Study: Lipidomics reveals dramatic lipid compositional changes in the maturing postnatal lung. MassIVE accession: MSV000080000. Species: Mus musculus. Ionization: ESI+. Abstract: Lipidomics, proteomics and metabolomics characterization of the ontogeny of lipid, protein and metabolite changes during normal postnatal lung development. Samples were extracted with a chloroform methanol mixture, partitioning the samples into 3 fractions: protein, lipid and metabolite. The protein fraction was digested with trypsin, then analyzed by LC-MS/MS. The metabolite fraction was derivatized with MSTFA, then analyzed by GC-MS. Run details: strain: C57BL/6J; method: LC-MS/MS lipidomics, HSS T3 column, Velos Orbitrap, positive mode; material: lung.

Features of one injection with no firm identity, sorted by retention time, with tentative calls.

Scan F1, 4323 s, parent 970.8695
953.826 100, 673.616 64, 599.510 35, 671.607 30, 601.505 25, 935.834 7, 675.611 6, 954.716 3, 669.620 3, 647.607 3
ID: Best ion formula, uncertain: C62H116NO6+.

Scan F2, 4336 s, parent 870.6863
183.963 100 C2H3NO7P+, 853.768 85, 573.546 39 C38H71NO2+•, 575.604 15, 599.486 13, 597.574 12, 835.820 6, 571.590 5, 608.442 4, 852.326 3
ID: Tentatively the lipid PC 42:2 (C50H97NO8P, [M]+). Estimated probability 0.52.

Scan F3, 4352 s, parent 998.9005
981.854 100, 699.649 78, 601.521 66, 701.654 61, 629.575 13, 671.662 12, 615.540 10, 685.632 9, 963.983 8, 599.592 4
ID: Best ion formula, uncertain: C64H120NO6+.
